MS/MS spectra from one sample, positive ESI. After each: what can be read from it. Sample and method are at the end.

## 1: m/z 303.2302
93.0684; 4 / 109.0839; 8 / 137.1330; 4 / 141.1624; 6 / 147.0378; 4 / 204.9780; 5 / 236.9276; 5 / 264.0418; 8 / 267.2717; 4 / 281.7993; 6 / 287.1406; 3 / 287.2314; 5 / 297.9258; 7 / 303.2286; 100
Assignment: Best ion formula, uncertain: C18H32NaO2+. Another ion of the same compound would help confirm this. Elutes at 6.8 min.

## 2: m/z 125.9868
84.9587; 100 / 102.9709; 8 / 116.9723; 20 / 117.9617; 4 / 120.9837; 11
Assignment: Reads as inorganic or metal-containing ion. Confidence 0.80. Elutes at 5.5 min.

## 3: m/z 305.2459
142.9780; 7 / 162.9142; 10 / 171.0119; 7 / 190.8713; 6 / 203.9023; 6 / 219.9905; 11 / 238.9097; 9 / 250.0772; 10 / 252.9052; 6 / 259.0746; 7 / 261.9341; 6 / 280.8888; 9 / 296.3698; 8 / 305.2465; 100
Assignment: Composition C18H34NaO2+; not identified further. Another ion of the same compound would help confirm this. Elutes at 7.7 min.

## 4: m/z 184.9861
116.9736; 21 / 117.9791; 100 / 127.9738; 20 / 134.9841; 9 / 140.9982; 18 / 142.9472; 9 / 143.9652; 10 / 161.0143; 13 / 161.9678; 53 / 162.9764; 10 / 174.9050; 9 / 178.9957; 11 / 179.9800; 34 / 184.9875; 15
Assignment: Reads as inorganic or metal-containing ion. Confidence 0.80. Elutes at 8.3 min.

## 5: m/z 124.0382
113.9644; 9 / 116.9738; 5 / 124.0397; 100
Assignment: Composition C6H6NO2+; not identified further. This scan alone may not settle the call. Elutes at 5.5 min.

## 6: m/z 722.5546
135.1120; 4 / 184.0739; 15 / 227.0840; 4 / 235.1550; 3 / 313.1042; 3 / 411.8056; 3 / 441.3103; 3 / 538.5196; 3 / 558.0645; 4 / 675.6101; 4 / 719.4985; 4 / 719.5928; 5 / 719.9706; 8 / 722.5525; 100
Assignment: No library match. No confident formula. Small ions: 135.1120 C5H15N2O2+. Elutes at 10.5 min.

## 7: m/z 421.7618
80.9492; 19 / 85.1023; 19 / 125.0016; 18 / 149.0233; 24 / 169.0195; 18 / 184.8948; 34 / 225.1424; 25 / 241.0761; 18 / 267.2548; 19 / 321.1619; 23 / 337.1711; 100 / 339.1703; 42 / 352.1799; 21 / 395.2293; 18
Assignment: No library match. No confident formula. Small ions: 85.1023 C6H13+. Elutes at 9.9 min.

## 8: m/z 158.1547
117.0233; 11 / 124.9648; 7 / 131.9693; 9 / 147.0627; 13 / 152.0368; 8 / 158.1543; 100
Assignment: Best ion formula, uncertain: C9H20NO+. This scan alone may not settle the call. Elutes at 2.9 min.

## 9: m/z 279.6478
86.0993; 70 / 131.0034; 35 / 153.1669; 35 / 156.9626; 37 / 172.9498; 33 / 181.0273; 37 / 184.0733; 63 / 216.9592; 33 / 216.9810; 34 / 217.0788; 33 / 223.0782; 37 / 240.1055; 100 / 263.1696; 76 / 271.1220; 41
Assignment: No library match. No confident formula. Elutes at 3.7 min.

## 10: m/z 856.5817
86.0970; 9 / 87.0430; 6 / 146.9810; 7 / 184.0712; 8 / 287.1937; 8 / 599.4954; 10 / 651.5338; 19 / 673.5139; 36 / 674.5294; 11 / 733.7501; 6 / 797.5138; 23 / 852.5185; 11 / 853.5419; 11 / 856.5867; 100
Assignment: Likely the lipid PC 40:6 (C48H84NO8P, [M+Na]+). Confidence 0.75. Elutes at 11.5 min.
Peaks: 86.0970 = C5H12N+ | 87.0430 = C4H7O2+ | 146.9810 = C2H5NaO4P+ | 797.5138 = C45H75NaO8P+ loss of C3H9N | 856.5867 = C48H84NNaO8P+ precursor

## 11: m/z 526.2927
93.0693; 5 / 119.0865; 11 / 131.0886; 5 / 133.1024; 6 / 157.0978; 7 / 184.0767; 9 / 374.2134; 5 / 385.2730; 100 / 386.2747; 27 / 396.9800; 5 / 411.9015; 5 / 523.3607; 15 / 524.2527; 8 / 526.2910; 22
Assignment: Best ion formula, uncertain: C27H45NO7P+. Confidence 0.83. Elutes at 3.7 min.
Peaks: 93.0693 = C7H9+ | 119.0865 = C9H11+ | 133.1024 = C10H13+ | 184.0767 = C12H10NO+ | 374.2134 = C25H28NO2+ | 385.2730 = C25H37O3+ | 526.2910 = C27H45NO7P+ precursor

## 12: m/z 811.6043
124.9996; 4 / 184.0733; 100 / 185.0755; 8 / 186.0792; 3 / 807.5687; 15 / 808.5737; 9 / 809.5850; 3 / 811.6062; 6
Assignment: Likely the lipid PC 38:4 (C46H84NO8P, [M+H]+). The selected precursor is its M+1 isotope peak. Confidence 0.82. Elutes at 6.6 min.

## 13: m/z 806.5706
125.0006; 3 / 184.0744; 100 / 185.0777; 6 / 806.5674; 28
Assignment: Likely the lipid PC 38:6 (C46H80NO8P, [M+H]+). Confidence 0.89. Elutes at 7.6 min.

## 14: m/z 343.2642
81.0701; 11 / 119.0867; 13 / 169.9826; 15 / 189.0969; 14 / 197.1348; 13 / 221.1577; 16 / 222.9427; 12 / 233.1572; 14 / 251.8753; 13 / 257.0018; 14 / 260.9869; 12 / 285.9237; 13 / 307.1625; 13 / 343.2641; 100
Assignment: Composition C23H35O2+; not identified further. Another ion of the same compound would help confirm this. Much of the strong signal is not assigned to this ion. Elutes at 3.2 min.

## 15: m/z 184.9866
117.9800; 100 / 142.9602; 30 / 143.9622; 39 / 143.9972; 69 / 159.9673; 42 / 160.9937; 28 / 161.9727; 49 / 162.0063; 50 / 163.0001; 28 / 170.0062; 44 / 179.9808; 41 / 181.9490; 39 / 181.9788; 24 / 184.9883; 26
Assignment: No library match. No confident formula. Elutes at 4.3 min.

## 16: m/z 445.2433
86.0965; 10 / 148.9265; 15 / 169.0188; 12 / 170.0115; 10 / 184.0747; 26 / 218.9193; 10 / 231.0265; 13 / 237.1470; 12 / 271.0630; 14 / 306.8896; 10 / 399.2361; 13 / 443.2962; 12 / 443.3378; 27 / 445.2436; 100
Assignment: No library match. No confident formula. Losses from the precursor: CH2O2 to 399.2361. Small ions: 86.0965 C5H12N+. Elutes at 11.6 min.

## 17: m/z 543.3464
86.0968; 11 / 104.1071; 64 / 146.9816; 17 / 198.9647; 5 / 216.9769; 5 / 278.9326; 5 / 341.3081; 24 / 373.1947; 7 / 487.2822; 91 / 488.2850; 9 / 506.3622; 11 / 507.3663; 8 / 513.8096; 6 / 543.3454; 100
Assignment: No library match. No confident formula. Losses from the precursor: C4H8 to 487.2822. Small ions: 104.1071 C5H14NO+, 86.0968 C5H12N+. Often a marker: 104.1071 (choline); isomers are possible. Elutes at 5.1 min.

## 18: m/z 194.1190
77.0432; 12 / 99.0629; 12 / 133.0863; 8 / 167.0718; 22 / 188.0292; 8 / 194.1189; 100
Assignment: Best ion formula, uncertain: C11H16NO2+. This scan alone may not settle the call. Elutes at 3.5 min.

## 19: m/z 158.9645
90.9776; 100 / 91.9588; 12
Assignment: Reads as inorganic or metal-containing ion. This scan alone may not settle the call. Confidence 0.50. Elutes at 12.6 min.

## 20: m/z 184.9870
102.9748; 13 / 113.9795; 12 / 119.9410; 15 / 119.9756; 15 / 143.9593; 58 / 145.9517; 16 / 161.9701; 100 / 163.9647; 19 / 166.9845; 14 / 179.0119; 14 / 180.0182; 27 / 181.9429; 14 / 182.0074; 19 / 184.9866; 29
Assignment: Reads as inorganic or metal-containing ion. This scan alone may not settle the call. Confidence 0.73. Elutes at 5.7 min.

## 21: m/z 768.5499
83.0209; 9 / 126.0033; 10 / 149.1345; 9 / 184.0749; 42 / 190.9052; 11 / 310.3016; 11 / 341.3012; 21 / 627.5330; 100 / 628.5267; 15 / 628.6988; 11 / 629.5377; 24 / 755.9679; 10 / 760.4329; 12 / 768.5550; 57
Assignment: Best ion formula, uncertain: C43H79NO8P+. Confidence 0.75. Elutes at 8.8 min.
Peaks: 184.0749 = C12H10NO+ | 627.5330 = C41H71O4+

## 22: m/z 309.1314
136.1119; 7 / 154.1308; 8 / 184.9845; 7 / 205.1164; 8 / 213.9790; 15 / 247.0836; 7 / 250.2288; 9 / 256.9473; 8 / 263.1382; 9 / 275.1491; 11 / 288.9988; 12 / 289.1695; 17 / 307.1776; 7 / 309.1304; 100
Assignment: Best ion formula, uncertain: C14H22NaO6+. Another ion of the same compound would help confirm this. Elutes at 3.0 min.

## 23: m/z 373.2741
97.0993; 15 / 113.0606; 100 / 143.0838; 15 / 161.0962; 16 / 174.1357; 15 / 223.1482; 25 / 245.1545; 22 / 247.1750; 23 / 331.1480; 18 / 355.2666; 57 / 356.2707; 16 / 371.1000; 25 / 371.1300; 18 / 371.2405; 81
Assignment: Composition C24H37O3+; not identified further. Much of the strong signal is not assigned to this ion. Elutes at 3.0 min.

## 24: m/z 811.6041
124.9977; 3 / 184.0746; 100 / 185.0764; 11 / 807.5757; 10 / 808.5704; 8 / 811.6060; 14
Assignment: Likely the lipid PC 38:4 (C46H84NO8P, [M+H]+). The selected precursor is its M+1 isotope peak. Confidence 0.86. Elutes at 7.0 min.

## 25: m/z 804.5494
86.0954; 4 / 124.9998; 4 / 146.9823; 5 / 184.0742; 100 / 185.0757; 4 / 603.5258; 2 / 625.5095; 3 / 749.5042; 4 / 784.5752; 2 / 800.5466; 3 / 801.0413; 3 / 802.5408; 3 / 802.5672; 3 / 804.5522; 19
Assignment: Likely the lipid PC 38:7 (C46H78NO8P, [M+H]+). Confidence 0.90. Elutes at 10.4 min.
Peaks: 86.0954 = C5H12N+ | 804.5522 = C46H79NO8P+ precursor

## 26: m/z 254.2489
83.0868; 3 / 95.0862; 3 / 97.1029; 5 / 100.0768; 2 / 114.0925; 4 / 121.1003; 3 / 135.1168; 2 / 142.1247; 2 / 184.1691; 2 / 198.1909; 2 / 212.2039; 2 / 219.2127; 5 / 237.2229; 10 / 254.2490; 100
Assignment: C16H32NO+; most likely C16H31NO as [M+H]+. No structure assigned. Likely class: Fatty Acyls. Confidence 0.88. Elutes at 5.2 min.
Peaks: 83.0868 = C6H11+ | 95.0862 = C7H11+ | 100.0768 = C5H10NO+ | 114.0925 = C6H12NO+ | 121.1003 = C9H13+ | 135.1168 = C10H15+ | 184.1691 = C11H22NO+ loss of C5H10 | 237.2229 = C16H29O+ loss of NH3 | 254.2490 = C16H32NO+ precursor

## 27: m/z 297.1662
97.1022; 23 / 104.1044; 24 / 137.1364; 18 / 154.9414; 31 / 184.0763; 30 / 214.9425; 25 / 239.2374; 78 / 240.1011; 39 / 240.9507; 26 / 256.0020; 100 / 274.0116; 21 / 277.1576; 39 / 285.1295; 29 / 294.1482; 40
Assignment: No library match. No confident formula. Small ions: 97.1022 C7H13+. Elutes at 4.1 min.

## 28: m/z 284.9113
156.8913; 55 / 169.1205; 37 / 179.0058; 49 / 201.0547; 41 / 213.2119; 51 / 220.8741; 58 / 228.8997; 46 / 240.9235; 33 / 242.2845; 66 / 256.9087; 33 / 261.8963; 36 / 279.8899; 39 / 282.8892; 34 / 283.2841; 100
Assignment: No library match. No confident formula. Elutes at 7.0 min.

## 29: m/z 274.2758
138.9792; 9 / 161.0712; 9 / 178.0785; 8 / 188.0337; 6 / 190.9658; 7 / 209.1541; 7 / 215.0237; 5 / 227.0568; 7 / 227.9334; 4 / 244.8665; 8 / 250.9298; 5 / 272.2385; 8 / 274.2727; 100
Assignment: Best ion formula, uncertain: C16H36NO2+. This scan alone may not settle the call. Elutes at 3.0 min.

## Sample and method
Species: Mus musculus
MS platform: Bruker impact HD (Q-TOF)
Preparation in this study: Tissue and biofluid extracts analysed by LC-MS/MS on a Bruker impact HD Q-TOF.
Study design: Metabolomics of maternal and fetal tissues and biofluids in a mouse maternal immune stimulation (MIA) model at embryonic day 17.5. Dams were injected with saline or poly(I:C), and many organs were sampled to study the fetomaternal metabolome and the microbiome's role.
Treatment: poly(I:C) (maternal immune stimulation)
Material: serum
Time: embryonic day 17.5
Study: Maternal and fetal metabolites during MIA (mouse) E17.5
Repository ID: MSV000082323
